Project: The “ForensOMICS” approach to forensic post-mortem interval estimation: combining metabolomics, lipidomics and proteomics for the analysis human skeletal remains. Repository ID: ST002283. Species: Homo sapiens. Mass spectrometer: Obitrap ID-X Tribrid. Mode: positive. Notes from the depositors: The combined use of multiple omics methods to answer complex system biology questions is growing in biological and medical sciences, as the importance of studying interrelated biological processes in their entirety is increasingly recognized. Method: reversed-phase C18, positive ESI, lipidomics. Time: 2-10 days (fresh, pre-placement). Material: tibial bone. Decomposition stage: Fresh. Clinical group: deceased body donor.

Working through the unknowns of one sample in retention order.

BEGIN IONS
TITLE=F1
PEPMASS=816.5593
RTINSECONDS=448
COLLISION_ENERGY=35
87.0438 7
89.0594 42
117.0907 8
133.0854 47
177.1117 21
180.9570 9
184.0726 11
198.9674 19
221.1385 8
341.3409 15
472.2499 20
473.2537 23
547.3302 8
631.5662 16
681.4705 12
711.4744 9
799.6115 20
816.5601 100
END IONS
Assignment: By mass alone: 117.0907 C6H13O2+, 89.0594 C4H9O2+, 87.0438 C4H7O2+. The spectrum may be mixed.

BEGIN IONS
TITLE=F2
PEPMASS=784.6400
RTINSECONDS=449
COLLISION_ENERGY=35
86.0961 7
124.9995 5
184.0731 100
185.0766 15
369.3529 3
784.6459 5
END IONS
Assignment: Probably SM 40:3;O2, C45H87N2O6P, as [M+H]+. The selected precursor is its M+1 isotope peak.

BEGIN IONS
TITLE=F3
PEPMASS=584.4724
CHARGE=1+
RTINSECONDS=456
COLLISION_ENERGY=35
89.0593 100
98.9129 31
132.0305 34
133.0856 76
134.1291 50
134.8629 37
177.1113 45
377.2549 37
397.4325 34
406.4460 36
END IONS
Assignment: Tentatively CCCCCCCCCCCCCCOCCOCCOCCOCCOCCOCCOCCOCCO or a related isomer (C30H62O9, [M+NH4]+). The spectrum may be mixed.

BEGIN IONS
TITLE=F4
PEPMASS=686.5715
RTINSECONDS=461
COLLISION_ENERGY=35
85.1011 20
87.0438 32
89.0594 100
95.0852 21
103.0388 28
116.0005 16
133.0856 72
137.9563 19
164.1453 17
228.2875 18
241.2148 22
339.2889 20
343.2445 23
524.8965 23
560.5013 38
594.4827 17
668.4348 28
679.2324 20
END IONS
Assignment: By mass alone: 103.0388 C4H7O3+, 95.0852 C7H11+, 89.0594 C4H9O2+, 87.0438 C4H7O2+, 85.1011 C6H13+. The spectrum may be mixed.

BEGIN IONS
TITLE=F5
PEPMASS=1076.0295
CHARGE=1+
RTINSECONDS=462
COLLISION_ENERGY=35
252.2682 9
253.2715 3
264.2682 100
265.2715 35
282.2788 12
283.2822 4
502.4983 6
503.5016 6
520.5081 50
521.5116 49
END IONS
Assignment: The ion is C68H135N2O6+. Some main peaks are unassigned, so the spectrum may be mixed.

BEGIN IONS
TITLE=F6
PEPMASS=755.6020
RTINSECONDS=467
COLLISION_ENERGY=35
86.0961 7 C5H12N+
87.0438 13 C4H7O2+
89.0594 51
117.0908 9 C6H13O2+
131.0699 7
133.0856 46
146.9814 24 C2H5NaO4P+
155.0990 6
177.1117 15
199.1250 7
221.1379 15
313.3097 5 C20H41O2+
353.2164 6
357.3351 6 C22H45O3+
550.5532 10 C36H72NO2+
572.5364 61
696.5295 73 C38H76NNaO6P+
755.6022 100 precursor
END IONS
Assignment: Probably SM 36:0;O2, C41H85N2O6P, as [M+Na]+. This ion alone may not settle the call. The spectrum may be mixed.

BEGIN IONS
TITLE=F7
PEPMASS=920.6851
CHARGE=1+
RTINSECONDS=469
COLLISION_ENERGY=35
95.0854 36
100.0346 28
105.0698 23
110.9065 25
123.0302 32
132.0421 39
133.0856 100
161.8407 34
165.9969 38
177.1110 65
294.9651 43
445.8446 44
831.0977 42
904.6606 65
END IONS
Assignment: By mass alone: 105.0698 C8H9+, 95.0854 C7H11+.

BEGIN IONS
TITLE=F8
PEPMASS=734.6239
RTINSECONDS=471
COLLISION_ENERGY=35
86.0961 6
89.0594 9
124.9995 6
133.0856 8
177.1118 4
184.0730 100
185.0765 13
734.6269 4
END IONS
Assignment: Probably SM 36:0;O2, C41H85N2O6P, as [M+H]+. The selected precursor is its M+1 isotope peak. The spectrum may be mixed.

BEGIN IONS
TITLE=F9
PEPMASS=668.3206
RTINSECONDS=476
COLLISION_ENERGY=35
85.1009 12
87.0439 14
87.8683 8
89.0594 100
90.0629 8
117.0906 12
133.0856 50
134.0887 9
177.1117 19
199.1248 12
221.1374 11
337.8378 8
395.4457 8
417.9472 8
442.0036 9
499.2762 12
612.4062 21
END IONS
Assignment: By mass alone: 117.0906 C6H13O2+, 89.0594 C4H9O2+, 87.0439 C4H7O2+, 85.1009 C6H13+. The spectrum may be mixed.

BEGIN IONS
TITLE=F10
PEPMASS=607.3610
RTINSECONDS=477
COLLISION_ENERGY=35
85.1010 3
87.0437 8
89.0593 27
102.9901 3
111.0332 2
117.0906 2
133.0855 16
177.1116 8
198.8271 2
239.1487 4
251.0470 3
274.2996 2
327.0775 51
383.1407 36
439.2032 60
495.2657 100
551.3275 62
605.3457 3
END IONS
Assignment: By mass alone: 89.0593 C4H9O2+, 87.0437 C4H7O2+.

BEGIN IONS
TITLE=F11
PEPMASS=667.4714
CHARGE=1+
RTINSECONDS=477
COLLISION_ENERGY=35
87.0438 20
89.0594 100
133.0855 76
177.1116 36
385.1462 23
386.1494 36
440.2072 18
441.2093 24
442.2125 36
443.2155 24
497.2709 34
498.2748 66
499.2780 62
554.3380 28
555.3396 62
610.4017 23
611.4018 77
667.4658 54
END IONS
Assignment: By mass alone: 89.0594 C4H9O2+, 87.0438 C4H7O2+.

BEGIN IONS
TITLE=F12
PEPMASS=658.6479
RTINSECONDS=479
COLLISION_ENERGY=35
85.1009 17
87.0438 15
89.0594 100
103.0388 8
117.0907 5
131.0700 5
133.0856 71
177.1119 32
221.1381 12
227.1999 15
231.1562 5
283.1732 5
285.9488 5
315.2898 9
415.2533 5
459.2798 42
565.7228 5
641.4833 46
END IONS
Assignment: By mass alone: 117.0907 C6H13O2+, 103.0388 C4H7O3+, 89.0594 C4H9O2+, 87.0438 C4H7O2+, 85.1009 C6H13+.

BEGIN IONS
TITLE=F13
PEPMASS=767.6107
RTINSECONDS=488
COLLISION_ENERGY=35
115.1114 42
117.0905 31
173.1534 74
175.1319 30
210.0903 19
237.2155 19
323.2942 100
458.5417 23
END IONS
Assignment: By mass alone: 173.1534 C10H21O2+, 117.0905 C6H13O2+, 115.1114 C7H15O+.

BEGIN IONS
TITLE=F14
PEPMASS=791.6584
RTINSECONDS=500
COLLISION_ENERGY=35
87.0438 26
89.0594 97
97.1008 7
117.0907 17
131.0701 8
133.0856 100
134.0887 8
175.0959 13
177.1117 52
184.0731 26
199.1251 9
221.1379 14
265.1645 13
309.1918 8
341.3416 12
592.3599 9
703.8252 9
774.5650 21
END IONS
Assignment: By mass alone: 131.0701 C6H11O3+, 117.0907 C6H13O2+, 97.1008 C7H13+, 89.0594 C4H9O2+, 87.0438 C4H7O2+. The spectrum may be mixed.

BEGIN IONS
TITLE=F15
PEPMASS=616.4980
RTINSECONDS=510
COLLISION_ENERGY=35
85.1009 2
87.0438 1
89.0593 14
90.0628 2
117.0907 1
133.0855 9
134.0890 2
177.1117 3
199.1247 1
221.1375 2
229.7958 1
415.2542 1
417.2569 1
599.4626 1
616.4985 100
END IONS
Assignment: By mass alone: 117.0907 C6H13O2+, 89.0593 C4H9O2+, 87.0438 C4H7O2+, 85.1009 C6H13+. The spectrum may be mixed.

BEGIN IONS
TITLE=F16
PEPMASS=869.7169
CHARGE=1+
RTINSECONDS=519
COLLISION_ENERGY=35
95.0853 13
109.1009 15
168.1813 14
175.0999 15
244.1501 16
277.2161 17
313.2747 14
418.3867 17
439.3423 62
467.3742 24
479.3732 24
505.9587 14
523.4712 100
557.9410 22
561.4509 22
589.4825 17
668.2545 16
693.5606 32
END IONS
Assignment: By mass alone: 109.1009 C8H13+, 95.0853 C7H11+.

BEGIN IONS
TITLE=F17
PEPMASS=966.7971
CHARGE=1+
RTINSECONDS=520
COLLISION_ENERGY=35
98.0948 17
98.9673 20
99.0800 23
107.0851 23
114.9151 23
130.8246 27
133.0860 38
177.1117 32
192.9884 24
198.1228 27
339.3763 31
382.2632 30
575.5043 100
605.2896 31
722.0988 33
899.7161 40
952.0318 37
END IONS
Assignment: By mass alone: 107.0851 C8H11+, 99.0800 C6H11O+.

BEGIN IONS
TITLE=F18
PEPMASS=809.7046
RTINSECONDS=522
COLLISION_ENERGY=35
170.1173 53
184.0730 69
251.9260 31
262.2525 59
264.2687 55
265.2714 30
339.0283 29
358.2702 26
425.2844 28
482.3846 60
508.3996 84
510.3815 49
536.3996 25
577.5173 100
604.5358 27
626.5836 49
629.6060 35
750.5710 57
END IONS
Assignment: By mass alone: 170.1173 C9H16NO2+.

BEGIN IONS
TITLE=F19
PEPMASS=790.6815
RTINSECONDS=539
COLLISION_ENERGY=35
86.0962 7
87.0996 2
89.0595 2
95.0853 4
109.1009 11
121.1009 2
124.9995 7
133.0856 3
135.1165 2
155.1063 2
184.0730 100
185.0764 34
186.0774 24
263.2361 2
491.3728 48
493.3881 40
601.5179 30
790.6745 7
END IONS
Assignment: By mass alone: 109.1009 C8H13+, 86.0962 C5H12N+. The spectrum may be mixed.

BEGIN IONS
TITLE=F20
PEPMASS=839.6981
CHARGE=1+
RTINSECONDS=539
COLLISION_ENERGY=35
124.9995 5 C2H6O4P+
184.0730 100 C5H15NO4P+
839.6967 5 precursor
END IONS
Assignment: Probably SM 44:3;O2, C49H95N2O6P, as [M+H]+.

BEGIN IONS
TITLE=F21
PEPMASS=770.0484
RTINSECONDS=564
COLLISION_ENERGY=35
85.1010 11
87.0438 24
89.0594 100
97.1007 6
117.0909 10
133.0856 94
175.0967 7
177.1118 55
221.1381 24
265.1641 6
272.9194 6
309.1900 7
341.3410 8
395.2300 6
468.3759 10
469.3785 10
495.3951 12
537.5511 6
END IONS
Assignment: By mass alone: 117.0909 C6H13O2+, 97.1007 C7H13+, 89.0594 C4H9O2+, 87.0438 C4H7O2+, 85.1010 C6H13+. The spectrum may be mixed.

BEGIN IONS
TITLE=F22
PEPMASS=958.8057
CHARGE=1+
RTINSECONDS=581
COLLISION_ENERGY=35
277.2154 37 C18H29O2+
353.2287 21
356.8032 18
397.2480 19
452.8481 20
477.0862 20
533.4193 21 C33H57O5+
577.5200 37 C40H67NO+•
599.5010 32 C39H67O4+
601.5157 100 C39H69O4+
603.5317 35 C39H71O4+
613.4811 83 C39H65O5+
615.4942 52 C39H67O5+
631.4896 28 C39H67O6+
655.6171 37
674.5047 26
838.6811 38
895.7362 52 C57H99O7+
END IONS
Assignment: Tentatively the lipid HexCer 53:4;O3 (C59H109NO9, [M+H-H2O]+).

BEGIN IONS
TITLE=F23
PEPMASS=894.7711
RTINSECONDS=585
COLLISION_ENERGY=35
95.0852 19 C7H11+
165.0907 15 C10H13O2+
277.2155 15 C18H29O2+
294.3150 42 C20H40N+
312.3253 25 C20H42NO+
448.3179 16 C30H42NO2+
466.3292 100 C30H44NO3+
507.4042 26 C31H55O5+
533.4176 17
549.4875 13 C35H65O4+
551.5027 14 C35H67O4+
564.5085 12
577.5202 24
597.4904 17
603.5370 12
617.5104 14
858.9973 11
877.7267 36
END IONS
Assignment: Tentative composition C54H104NO8+. This scan alone may not settle the call.

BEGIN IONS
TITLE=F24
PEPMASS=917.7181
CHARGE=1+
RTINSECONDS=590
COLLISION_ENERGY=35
93.0696 40 C7H9+
95.0853 59 C7H11+
102.0788 30
102.0825 36
109.1009 30 C8H13+
121.1008 26 C9H13+
133.1013 26
135.1165 30 C10H15+
259.2050 28 C18H27O+
277.2156 65 C18H29O2+
353.9904 26
561.4870 68 C36H65O4+
577.5133 26 C35H70NaO4+
589.5188 100 C38H69O4+
601.4804 80
613.4776 36 C37H66NaO5+
636.4669 28
638.4839 50 C39H67NaO5+•
END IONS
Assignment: Tentative composition C57H98NaO7+.

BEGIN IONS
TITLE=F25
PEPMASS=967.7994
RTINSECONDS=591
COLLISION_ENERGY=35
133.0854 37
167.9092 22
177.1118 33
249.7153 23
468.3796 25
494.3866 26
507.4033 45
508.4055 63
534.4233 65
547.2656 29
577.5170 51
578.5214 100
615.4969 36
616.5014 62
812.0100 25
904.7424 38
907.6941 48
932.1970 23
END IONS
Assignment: Not annotated.
